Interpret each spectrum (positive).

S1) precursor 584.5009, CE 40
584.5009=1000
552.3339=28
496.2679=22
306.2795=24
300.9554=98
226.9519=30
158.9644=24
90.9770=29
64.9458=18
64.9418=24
Likely inorganic or metal-containing ion. Estimated probability 0.80. Retention 11.0 min.

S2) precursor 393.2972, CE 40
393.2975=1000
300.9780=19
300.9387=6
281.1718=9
Best ion formula, uncertain: C22H42NaO4+. Retention 11.0 min.

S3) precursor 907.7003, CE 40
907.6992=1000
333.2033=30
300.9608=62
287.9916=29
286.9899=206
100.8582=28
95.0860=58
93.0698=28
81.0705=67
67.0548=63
By mass alone: 95.0860 C7H11+, 93.0698 C7H9+, 81.0705 C6H9+, 67.0548 C5H7+. Retention 11.0 min.

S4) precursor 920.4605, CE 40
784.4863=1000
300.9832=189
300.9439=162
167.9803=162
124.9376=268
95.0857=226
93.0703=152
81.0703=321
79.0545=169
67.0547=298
By mass alone: 95.0857 C7H11+, 93.0703 C7H9+, 81.0703 C6H9+, 79.0545 C6H7+, 67.0547 C5H7+. The spectrum may be mixed. Retention 11.0 min.

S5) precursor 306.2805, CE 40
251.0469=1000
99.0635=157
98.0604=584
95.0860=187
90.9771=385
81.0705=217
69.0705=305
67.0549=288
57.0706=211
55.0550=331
By mass alone: 98.0604 C5H8NO+, 95.0860 C7H11+, 81.0705 C6H9+, 69.0705 C5H9+, 67.0549 C5H7+, 57.0706 C4H9+, 55.0550 C4H7+. Retention 11.0 min.

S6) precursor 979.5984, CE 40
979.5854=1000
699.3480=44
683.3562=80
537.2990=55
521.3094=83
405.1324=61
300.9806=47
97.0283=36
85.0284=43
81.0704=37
By mass alone: 97.0283 C5H5O2+, 85.0284 C4H5O2+, 81.0704 C6H9+. Retention 11.0 min.

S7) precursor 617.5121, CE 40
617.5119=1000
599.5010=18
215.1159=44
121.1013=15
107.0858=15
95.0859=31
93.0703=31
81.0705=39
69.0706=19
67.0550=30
Formula candidates: C34H69N2O7+ (score 0.70, explains 96%). The first would be C34H68N2O7 as [M+H]+. Under C34H69N2O7+: fragments: 599.5010 C34H67N2O6+, 121.1013 C9H13+, 107.0858 C8H11+, 95.0859 C7H11+, 93.0703 C7H9+, 81.0705 C6H9+, 69.0706 C5H9+, 67.0550 C5H7+. Retention 11.0 min.

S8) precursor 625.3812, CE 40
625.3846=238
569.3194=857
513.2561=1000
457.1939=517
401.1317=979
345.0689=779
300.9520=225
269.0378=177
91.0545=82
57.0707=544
Precursor loses C4H8 to 569.3194. By mass alone: 91.0545 C7H7+. Retention 11.0 min.

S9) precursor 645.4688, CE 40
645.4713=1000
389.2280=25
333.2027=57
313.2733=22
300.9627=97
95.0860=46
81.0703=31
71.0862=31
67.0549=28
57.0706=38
Best ion formula, uncertain: C37H66NaO7+. Retention 11.0 min.

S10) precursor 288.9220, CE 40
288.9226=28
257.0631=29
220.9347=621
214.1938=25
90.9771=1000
Likely inorganic or metal-containing ion. Estimated probability 0.80. Retention 11.0 min.

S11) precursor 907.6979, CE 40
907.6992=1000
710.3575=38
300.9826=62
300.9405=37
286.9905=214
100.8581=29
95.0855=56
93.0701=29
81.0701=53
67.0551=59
By mass alone: 95.0855 C7H11+, 93.0701 C7H9+, 81.0701 C6H9+. Retention 11.0 min.

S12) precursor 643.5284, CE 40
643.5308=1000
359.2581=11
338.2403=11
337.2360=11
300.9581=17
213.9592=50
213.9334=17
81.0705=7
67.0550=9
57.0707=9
The ion is C39H72NaO5+. This scan alone may not settle the call. Retention 11.0 min.

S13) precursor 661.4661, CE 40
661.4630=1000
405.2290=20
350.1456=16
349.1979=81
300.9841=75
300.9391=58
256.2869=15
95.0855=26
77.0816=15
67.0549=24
By mass alone: 95.0855 C7H11+, 67.0549 C5H7+. Retention 11.0 min.

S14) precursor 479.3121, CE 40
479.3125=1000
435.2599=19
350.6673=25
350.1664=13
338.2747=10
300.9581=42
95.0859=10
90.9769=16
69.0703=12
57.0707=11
By mass alone: 95.0859 C7H11+, 69.0703 C5H9+. Retention 11.0 min.

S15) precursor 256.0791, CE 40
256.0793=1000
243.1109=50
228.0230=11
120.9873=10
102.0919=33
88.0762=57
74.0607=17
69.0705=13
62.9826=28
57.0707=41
By mass alone: 102.0919 C5H12NO+, 88.0762 C4H10NO+, 74.0607 C3H8NO+, 69.0705 C5H9+. Retention 11.0 min.

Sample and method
Source: Triticum aestivum
Instrument: Thermo Q Exactive HF-X Orbitrap
Sample: method: positive polarity, C18; material: grain; strain: Zhoumai 22; extract: 80% methanol; cultivar: ZM22; chromatography: Reversed phase; Thermo Hypersil GOLD C18 (100 x 2.1mm, 1.9um)
Title: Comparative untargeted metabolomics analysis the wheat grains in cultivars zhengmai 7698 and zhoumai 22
